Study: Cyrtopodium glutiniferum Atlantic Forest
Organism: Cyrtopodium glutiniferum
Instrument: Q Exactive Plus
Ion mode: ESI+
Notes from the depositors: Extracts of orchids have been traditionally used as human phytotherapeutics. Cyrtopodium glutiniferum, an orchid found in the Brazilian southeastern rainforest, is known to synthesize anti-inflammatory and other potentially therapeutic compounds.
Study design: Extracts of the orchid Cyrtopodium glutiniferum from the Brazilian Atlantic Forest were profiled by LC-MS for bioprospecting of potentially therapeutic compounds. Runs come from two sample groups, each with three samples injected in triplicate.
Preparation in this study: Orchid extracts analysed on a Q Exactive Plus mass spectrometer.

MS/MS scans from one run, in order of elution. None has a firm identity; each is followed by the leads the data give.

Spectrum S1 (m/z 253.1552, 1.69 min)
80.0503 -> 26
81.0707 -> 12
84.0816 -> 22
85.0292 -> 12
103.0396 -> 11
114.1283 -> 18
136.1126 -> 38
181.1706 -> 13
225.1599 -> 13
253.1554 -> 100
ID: Ion formula probably C13H21N2O3+. The call may need more than this one scan. Estimated probability 0.59.
Possible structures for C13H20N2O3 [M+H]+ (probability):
- N-(4-aminobutyl)-3-(3,4-dihydroxyphenyl)propanimidic acid, NCCCCNC(=O)CCc1ccc(O)c(O)c1, p=41%
- none of these, p=59%
Annotated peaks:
- 80.0503 C5H6N+
- 81.0707 C6H9+
- 84.0816 C5H10N+
- 85.0292 C4H5O2+
- 103.0396 C4H7O3+
- 114.1283 C7H16N+
- 136.1126 C9H14N+
- 181.1706 C11H21N2+ (loss of C2O3)
- 253.1554 C13H21N2O3+ precursor

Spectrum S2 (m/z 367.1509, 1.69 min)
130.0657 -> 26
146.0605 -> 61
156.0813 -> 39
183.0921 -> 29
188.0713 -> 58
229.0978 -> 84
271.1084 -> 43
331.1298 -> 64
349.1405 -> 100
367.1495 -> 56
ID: Precursor loses H2O to 349.1405, 2 H2O to 331.1298. Candidate ion formulas, none certain: C17H23N2O7+, score 0.87. Top candidate: [M+H]+ of C17H22N2O7. Assuming C17H23N2O7+: main product ions: 349.1405 C17H21N2O6+, 331.1298 C17H19N2O5+, 271.1084 C15H15N2O3+, 229.0978 C13H13N2O2+, 188.0713 C11H10NO2+, 183.0921 C12H11N2+, 156.0813 C11H10N+, 146.0605 C9H8NO+, 130.0657 C9H8N+.

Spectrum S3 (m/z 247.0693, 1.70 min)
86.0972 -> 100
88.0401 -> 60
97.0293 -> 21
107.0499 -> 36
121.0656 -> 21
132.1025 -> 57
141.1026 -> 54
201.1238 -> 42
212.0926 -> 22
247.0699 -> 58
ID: The ion is C10H12N2NaO4+. Another ion of the same compound would help confirm this.

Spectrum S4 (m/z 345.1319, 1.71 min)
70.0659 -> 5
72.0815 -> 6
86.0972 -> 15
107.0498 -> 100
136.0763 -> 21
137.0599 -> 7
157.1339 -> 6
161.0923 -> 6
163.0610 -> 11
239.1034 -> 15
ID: Fragments with one fitting formula: 163.0610 C6H11O5+, 136.0763 C8H10NO+, 107.0498 C7H7O+, 86.0972 C5H12N+, 72.0815 C4H10N+, 70.0659 C4H8N+. Possible markers: 136.0763 (tyrosine immonium), 86.0972 (leucine or isoleucine immonium).

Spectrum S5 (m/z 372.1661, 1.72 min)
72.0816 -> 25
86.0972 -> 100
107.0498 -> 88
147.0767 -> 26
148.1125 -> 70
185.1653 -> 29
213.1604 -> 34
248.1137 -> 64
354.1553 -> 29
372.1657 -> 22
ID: Ion formula probably C17H26NO8+. Estimated probability 0.82.
Annotated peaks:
- 72.0816 C4H10N+
- 86.0972 C5H12N+
- 107.0498 C7H7O+
- 148.1125 C10H14N+
- 248.1137 C10H18NO6+
- 372.1657 C17H26NO8+ precursor

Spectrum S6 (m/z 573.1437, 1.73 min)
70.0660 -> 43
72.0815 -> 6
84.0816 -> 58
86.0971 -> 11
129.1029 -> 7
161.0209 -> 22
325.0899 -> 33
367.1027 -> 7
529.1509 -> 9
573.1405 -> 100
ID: Fragments with one fitting formula: 129.1029 C6H13N2O+, 86.0971 C5H12N+, 84.0816 C5H10N+, 72.0815 C4H10N+, 70.0660 C4H8N+. Possible markers: 86.0971 (leucine or isoleucine immonium), 84.0816 (lysine or pipecolate immonium), 70.0660 (proline immonium).

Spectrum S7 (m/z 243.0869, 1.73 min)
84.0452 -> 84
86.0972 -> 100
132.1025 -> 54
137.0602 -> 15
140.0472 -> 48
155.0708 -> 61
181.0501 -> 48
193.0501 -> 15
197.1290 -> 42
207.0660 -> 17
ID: Precursor loses 2 H2O to 207.0660. Fragments with one fitting formula: 155.0708 C8H11O3+, 84.0452 C4H6NO+. Possible markers: 84.0452 (glutamate or glutamine fragment).

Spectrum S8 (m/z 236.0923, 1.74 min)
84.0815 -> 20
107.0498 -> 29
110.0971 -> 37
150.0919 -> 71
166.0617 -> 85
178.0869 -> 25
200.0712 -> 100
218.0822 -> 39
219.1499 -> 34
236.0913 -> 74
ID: Precursor loses H2O to 218.0822, 2 H2O to 200.0712, C3H2O3 to 150.0919, C5H7NO3 to 107.0498. Fragments with one fitting formula: 150.0919 C9H12NO+, 110.0971 C7H12N+, 107.0498 C7H7O+, 84.0815 C5H10N+. Possible markers: 84.0815 (lysine or pipecolate immonium).
